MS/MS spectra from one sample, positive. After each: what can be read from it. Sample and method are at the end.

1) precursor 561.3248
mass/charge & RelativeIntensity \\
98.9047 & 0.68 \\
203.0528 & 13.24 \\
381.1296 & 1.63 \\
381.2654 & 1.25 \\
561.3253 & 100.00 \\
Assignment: Tentative composition C26H50NaO11+. Confidence 0.56. Retention time: 4.1 min.
Peaks: m/z 203.0528 C6H12NaO6+ | m/z 561.3253 C26H50NaO11+ (precursor)
Ranked candidates for C26H50O11 [M+Na]+: CCCCCCCCCCCCCCOC1OC(CO)C(OC2OC(CO)C(O)C(O)C2O)C(O)C1O, p=44% | something else, p=56%

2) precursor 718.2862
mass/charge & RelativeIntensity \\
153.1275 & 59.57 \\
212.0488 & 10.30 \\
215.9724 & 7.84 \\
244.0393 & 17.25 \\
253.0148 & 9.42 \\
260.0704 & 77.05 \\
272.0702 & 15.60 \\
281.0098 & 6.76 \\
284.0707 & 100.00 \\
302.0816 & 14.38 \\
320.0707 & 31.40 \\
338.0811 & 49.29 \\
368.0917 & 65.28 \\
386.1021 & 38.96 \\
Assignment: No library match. Ranked ion formulas (unconfirmed): C39H44NO12+ (score 0.37, explains 91%); C34H49NNaO12S+ (score 0.16, explains 98%). Retention time: 4.5 min.

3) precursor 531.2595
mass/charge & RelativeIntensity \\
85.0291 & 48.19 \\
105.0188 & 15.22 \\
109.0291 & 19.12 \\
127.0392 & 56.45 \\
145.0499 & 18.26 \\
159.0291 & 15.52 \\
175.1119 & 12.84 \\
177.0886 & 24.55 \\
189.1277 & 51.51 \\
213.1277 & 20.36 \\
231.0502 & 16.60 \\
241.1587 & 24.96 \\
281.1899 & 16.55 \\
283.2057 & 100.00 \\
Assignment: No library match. Ranked ion formulas (unconfirmed): C29H39O9+ (score 0.81, explains 91%). Assuming C29H39O9+: peaks explained: 283.2057 C20H27O+, 281.1899 C20H25O+, 241.1587 C17H21O+, 231.0502 C9H11O7+, 213.1277 C15H17O+, 189.1277 C13H17O+, 175.1119 C12H15O+, 159.0291 C6H7O5+, 145.0499 C6H9O4+, 127.0392 C6H7O3+, 109.0291 C6H5O2+, 105.0188 C3H5O4+, 85.0291 C4H5O2+. Retention time: 5.2 min.

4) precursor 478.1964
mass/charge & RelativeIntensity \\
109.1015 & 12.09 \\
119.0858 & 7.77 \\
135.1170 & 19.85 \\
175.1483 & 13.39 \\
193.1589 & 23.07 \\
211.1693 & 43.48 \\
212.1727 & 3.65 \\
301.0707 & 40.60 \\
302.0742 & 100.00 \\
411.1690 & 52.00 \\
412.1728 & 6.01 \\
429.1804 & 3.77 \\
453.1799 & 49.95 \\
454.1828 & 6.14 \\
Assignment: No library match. No formula scored well. Fragments with one fitting formula: 135.1170 C10H15+, 119.0858 C9H11+, 109.1015 C8H13+. Retention time: 5.2 min.

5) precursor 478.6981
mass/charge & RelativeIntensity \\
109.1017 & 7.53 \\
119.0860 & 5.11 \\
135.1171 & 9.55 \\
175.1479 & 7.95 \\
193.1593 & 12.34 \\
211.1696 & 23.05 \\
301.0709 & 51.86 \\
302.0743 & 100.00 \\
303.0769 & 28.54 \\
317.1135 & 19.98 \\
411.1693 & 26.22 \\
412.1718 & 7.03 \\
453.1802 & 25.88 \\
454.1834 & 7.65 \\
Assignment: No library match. No formula scored well. Fragments with one fitting formula: 135.1171 C10H15+, 119.0860 C9H11+, 109.1017 C8H13+. Retention time: 5.2 min.

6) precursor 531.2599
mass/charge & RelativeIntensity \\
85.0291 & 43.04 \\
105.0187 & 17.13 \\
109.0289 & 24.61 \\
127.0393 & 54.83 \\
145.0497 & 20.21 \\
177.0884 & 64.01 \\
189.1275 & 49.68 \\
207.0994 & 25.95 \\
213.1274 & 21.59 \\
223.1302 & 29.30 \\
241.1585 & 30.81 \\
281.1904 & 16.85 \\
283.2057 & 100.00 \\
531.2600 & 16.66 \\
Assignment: Tentative composition C29H39O9+. This scan alone may not settle the call. Confidence 0.75. Retention time: 5.7 min.
Peaks: m/z 85.0291 C4H5O2+ | m/z 105.0187 C3H5O4+ | m/z 109.0289 C6H5O2+ | m/z 127.0393 C6H7O3+ | m/z 145.0497 C6H9O4+ | m/z 189.1275 C13H17O+ | m/z 213.1274 C15H17O+ | m/z 241.1585 C17H21O+ | m/z 281.1904 C20H25O+ | m/z 283.2057 C20H27O+ | m/z 531.2600 C29H39O9+ (precursor)

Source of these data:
Sample origin: Pycnanthemum virginianum
Mass spectrometer: Orbitrap Fusion
Setting: botanical garden, adult live plants
Material: leaf
Data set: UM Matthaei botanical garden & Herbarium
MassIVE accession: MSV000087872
